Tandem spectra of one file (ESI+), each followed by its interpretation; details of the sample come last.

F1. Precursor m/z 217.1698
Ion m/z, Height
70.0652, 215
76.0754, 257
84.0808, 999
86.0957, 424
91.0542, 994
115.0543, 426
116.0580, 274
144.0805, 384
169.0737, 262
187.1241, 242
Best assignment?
Tentative composition C14H21N2+. (p = 0.59). tR 234 s.
Peaks:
  187.1241 C12H15N2+ (C2H6 lost)
  144.0805 C10H10N+ (C4H11N lost)
  115.0543 C9H7+
  91.0542 C7H7+
  86.0957 C5H12N+
  84.0808 C5H10N+
  70.0652 C4H8N+
Possible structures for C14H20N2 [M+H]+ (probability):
  GSK-LSD1, c1ccc(C2CC2NC2CCNCC2)cc1 0.13
  none of these 0.87

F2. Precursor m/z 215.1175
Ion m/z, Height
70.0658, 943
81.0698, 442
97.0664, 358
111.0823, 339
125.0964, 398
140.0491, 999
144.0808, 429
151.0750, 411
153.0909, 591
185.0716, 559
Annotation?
Tentative composition C13H15N2O+. A better scan would help confirm this. tR 365 s.

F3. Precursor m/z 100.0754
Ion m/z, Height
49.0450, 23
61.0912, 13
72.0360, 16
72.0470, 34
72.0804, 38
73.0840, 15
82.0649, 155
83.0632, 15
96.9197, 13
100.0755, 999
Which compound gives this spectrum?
Ion formula C5H10NO+; adduct and structure open. A better scan would help confirm this. (p = 0.93). tR 71 s.
Peaks:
  100.0755 precursor
  82.0649 C5H8N+ (H2O lost)
  72.0804 C4H10N+ (CO lost)
Possible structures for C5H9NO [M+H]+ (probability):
  Cyclopentan-1-one oxime, ON=C1CCCC1 0.11
  2,4-dimethyl-3-oxazoline, CC1=NC(C)OC1 0.06
  none of these 0.83

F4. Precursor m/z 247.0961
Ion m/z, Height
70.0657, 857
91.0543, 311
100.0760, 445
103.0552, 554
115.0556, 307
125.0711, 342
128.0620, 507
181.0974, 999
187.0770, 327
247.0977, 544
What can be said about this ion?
Precursor loses C5H8O4 to 115.0556. By mass alone: 103.0552 C8H7+, 100.0760 C5H10NO+, 91.0543 C7H7+, 70.0657 C4H8N+. Formula: undetermined. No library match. tR 423 s.

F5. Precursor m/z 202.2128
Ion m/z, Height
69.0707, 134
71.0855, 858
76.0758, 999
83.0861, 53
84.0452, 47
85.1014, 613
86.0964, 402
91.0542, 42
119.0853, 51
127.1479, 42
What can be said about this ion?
Formula: undetermined. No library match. tR 387 s.

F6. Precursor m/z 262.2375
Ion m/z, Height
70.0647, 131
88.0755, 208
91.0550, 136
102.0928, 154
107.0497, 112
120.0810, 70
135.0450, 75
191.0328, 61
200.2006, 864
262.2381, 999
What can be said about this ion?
Likely formula C14H31NO3 ([M+H]+, ion C14H32NO3+). (p = 0.79). tR 352 s.
Peaks:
  262.2381 precursor
  200.2006 C12H26NO+ (C2H6O2 lost)
  91.0550 C7H7+
  88.0755 C4H10NO+
  70.0647 C4H8N+
Possible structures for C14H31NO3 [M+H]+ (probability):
  2-[2-(2-hydroxyethoxy)ethyl-octylamino]ethanol, CCCCCCCCN(CCO)CCOCCO 0.14
  none of these 0.86

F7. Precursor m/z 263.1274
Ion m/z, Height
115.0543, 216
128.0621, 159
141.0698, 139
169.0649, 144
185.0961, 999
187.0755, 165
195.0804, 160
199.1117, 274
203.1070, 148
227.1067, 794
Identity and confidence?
Tentatively 8-methoxy-3-(4-oxopentyl) isochroman-1-one, COc1cccc2c1C(=O)OC(CCCC(C)=O)C2 or a related isomer (C15H18O4, [M+H]+). (p = 0.50). tR 411 s.
Peaks:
  227.1067 C15H15O2+ (2 H2O lost)
  203.1070 C13H15O2+ (C2H4O2 lost)
  199.1117 C14H15O+ (CH2O2 + H2O lost)
  195.0804 C14H11O+ (CH8O3 lost)
  187.0755 C12H11O2+ (C3H8O2 lost)
  185.0961 C13H13O+ (C2H6O3 lost)
  169.0649 C12H9O+ (C3H10O3 lost)
  141.0698 C11H9+
  128.0621 C10H8+•
  115.0543 C9H7+
Possible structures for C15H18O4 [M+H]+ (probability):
  8-methoxy-3-(4-oxopentyl) isochroman-1-one, COc1cccc2c1C(=O)OC(CCCC(C)=O)C2 0.32
  none of these 0.68

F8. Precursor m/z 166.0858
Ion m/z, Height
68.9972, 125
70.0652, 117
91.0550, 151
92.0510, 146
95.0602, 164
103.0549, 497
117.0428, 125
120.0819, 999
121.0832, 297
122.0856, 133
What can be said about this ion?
Ion formula C9H12NO2+; adduct and structure open. A better scan would help confirm this. tR 303 s.

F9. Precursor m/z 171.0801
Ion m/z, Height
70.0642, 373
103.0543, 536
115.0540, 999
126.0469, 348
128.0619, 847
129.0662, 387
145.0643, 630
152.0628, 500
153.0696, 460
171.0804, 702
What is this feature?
Precursor loses H2O to 153.0696. By mass alone: 115.0540 C9H7+, 103.0543 C8H7+. Formula: undetermined. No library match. tR 491 s.

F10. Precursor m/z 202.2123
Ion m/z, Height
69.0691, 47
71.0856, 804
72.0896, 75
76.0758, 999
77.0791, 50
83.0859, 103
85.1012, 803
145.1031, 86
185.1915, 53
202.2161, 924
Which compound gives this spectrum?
Formula: undetermined. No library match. tR 444 s.

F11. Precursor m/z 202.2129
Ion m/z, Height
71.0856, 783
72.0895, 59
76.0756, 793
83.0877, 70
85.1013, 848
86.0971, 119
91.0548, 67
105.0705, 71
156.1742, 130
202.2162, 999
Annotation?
By mass alone: 156.1742 C10H22N+. Formula: undetermined. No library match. tR 296 s.

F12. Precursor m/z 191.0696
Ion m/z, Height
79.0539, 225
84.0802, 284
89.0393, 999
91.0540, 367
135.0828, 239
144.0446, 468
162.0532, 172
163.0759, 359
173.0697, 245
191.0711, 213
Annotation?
Precursor loses CO to 163.0759. By mass alone: 91.0540 C7H7+, 89.0393 C7H5+, 84.0802 C5H10N+, 79.0539 C6H7+. Formula: undetermined. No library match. tR 318 s.

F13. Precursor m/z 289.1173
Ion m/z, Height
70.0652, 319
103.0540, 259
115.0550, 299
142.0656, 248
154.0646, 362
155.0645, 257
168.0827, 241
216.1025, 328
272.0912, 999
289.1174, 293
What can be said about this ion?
Tentatively Penipyridone D, NC(=O)c1cn(CCO)c(C(O)c2ccccc2)cc1=O (C15H16N2O4, [M+H]+). (p = 0.61). tR 279 s.
Peaks:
  289.1174 precursor
  272.0912 C15H14NO4+ (NH3 lost)
  216.1025 C13H14NO2+ (C2H3NO2 lost)
  154.0646 C11H8N+
  142.0656 C10H8N+
  115.0550 C9H7+
  103.0540 C8H7+
  70.0652 C4H8N+
Possible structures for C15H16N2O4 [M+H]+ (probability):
  Penipyridone D, NC(=O)c1cn(CCO)c(C(O)c2ccccc2)cc1=O 0.61
  none of these 0.39

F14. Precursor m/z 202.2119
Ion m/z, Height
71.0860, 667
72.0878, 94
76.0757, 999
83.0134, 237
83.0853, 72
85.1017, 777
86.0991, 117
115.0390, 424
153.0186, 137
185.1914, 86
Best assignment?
Formula: undetermined. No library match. tR 106 s.

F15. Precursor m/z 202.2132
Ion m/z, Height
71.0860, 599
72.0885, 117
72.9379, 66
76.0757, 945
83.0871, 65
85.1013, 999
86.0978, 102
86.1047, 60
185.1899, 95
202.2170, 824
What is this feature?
Likely formula C12H27NO ([M+H]+, ion C12H28NO+). (p = 0.84). tR 195 s.
Peaks:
  202.2170 precursor
  185.1899 C12H25O+ (NH3 lost)
  85.1013 C6H13+
  76.0757 C3H10NO+
  71.0860 C5H11+

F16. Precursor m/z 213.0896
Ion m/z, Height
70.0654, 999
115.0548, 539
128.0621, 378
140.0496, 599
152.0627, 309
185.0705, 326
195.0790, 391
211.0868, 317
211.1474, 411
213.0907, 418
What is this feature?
Precursor loses H2O to 195.0790. By mass alone: 115.0548 C9H7+, 70.0654 C4H8N+. Formula: undetermined. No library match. tR 492 s.

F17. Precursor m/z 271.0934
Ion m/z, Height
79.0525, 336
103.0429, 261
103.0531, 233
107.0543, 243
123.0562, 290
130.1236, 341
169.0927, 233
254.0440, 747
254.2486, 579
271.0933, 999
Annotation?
Formula: undetermined. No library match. tR 490 s.

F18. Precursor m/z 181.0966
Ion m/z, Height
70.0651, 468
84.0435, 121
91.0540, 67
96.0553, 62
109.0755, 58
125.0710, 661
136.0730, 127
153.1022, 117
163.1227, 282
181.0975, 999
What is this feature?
Tentative composition C9H13N2O2+. A better scan would help confirm this. (p = 0.85). tR 66 s.
Peaks:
  181.0975 precursor
  153.1022 C8H13N2O+ (CO lost)
  125.0710 C6H9N2O+ (C3H4O lost)
  109.0755 C6H9N2+ (C3H4O2 lost)
  91.0540 C7H7+ (C2H6N2O2 lost)
  84.0435 C4H6NO+ (C5H7NO lost)
  70.0651 C4H8N+

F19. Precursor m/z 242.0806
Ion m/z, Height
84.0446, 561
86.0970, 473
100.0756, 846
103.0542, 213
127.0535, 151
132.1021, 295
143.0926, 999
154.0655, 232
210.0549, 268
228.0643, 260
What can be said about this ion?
Likely formula C14H11NO3 ([M+H]+, ion C14H12NO3+). tR 295 s.

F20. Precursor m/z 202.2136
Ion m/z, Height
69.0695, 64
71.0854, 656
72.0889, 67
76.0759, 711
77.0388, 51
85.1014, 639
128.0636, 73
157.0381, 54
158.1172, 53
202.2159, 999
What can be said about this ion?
Likely formula C12H27NO ([M+H]+, ion C12H28NO+). (p = 0.84). tR 244 s.
Peaks:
  202.2159 precursor
  85.1014 C6H13+
  76.0759 C3H10NO+
  71.0854 C5H11+
  69.0695 C5H9+

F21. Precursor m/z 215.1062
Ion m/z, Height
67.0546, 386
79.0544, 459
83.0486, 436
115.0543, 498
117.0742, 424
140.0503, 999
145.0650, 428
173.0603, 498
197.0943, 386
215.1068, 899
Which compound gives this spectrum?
Precursor loses C3H6 to 173.0603. By mass alone: 115.0543 C9H7+, 79.0544 C6H7+, 67.0546 C5H7+. Formula: undetermined. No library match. tR 471 s.

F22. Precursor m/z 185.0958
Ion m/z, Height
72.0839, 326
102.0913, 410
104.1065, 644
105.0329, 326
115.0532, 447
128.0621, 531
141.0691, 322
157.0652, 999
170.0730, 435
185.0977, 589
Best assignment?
Precursor loses C2H4 to 157.0652. By mass alone: 104.1065 C5H14NO+. Formula: undetermined. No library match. tR 489 s.

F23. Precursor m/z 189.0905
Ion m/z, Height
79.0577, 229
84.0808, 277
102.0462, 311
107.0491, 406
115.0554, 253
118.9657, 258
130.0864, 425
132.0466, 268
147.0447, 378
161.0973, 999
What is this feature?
Precursor loses CO to 161.0973, C3H6 to 147.0447. By mass alone: 84.0808 C5H10N+. Formula: undetermined. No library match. tR 491 s.

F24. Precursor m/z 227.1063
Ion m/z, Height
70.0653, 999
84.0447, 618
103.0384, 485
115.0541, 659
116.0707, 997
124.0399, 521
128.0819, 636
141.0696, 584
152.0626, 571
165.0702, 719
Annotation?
By mass alone: 141.0696 C11H9+, 115.0541 C9H7+, 70.0653 C4H8N+. Formula: undetermined. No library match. tR 411 s.

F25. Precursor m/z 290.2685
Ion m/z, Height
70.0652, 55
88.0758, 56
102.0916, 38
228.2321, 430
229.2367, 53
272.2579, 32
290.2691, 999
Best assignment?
Tentatively 2-[decyl-[2-(2-hydroxyethoxy)ethyl]amino]ethanol, CCCCCCCCCCN(CCO)CCOCCO or a related isomer (C16H35NO3, [M+H]+). (p = 0.66). tR 422 s.
Peaks:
  290.2691 precursor
  272.2579 C16H34NO2+ (H2O lost)
  228.2321 C14H30NO+ (C2H6O2 lost)
  102.0916 C5H12NO+
  88.0758 C4H10NO+
  70.0652 C4H8N+
Possible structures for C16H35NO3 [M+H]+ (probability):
  2-[decyl-[2-(2-hydroxyethoxy)ethyl]amino]ethanol, CCCCCCCCCCN(CCO)CCOCCO 0.66
  none of these 0.34

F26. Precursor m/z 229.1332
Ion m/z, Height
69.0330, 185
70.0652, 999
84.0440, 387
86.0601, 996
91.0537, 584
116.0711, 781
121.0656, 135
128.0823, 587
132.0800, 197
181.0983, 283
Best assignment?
Likely formula C14H16N2O ([M+H]+, ion C14H17N2O+). A better scan would help confirm this. (p = 0.74). tR 395 s.
Peaks:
  132.0800 C9H10N+ (C5H7NO lost)
  121.0656 C8H9O+
  91.0537 C7H7+
  86.0601 C4H8NO+
  84.0440 C4H6NO+
  70.0652 C4H8N+
  69.0330 C4H5O+

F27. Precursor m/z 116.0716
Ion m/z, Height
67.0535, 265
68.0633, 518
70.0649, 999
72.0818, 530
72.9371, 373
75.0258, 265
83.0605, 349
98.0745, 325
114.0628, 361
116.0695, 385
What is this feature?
Precursor loses CO2 to 72.0818. By mass alone: 72.0818 C4H10N+, 70.0649 C4H8N+, 67.0535 C5H7+. Formula: undetermined. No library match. tR 97 s.

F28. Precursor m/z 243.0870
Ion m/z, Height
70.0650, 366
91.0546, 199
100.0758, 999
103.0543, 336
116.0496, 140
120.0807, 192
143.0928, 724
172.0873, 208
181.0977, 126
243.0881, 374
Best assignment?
Ion formula C12H11N4O2+; adduct and structure open. tR 360 s.

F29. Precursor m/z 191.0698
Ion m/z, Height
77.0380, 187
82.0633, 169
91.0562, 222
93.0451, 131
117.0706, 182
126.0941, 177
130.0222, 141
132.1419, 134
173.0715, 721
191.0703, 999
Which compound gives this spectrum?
Likely formula C11H10O3 ([M+H]+, ion C11H11O3+). Some main peaks are unassigned, so the spectrum may be mixed. tR 351 s.

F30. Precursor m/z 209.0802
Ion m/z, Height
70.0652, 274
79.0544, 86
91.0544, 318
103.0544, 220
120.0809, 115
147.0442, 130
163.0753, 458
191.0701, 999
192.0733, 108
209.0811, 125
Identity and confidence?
Precursor loses H2O to 191.0701, CH2O2 to 163.0753. By mass alone: 103.0544 C8H7+, 91.0544 C7H7+, 79.0544 C6H7+, 70.0652 C4H8N+. Formula: undetermined. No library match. tR 317 s.

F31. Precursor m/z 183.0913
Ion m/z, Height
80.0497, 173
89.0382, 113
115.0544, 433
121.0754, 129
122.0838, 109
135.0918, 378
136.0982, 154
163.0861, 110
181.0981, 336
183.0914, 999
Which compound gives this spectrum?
Likely formula C12H10N2 ([M+H]+, ion C12H11N2+). tR 265 s.

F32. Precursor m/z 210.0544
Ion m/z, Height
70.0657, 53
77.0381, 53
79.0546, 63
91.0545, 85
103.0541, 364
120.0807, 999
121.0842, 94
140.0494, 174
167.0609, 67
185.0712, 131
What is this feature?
Ion formula C13H8NO2+; adduct and structure open. A better scan would help confirm this. Some main peaks are unassigned, so the spectrum may be mixed. tR 278 s.

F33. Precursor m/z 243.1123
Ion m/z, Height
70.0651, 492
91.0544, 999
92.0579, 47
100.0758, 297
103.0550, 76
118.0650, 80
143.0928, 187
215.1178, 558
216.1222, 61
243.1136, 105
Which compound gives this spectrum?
Tentatively O=C1NC(=Cc2ccccc2)C(=O)N2CCCC12 (C14H14N2O2, [M+H]+). Likely class: Carboxylic acids and derivatives. (p = 0.63). tR 366 s.
Peaks:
  243.1136 precursor
  215.1178 C13H15N2O+ (CO lost)
  118.0650 C8H8N+
  103.0550 C8H7+
  100.0758 C5H10NO+
  91.0544 C7H7+
  70.0651 C4H8N+
Possible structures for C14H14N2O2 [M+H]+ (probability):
  O=C1NC(=Cc2ccccc2)C(=O)N2CCCC12 0.63
  none of these 0.37

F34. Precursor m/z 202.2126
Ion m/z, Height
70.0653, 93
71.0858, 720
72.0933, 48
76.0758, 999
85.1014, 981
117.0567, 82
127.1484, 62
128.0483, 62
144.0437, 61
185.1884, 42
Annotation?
Formula: undetermined. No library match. tR 355 s.

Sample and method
Source: Penicillium citrinum
Mass spectrometer: impact II
Preparation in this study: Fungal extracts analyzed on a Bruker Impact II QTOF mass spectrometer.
Run details: material: fungal extract
Data set: Set of Amazonian fungal strains part 3
Accession: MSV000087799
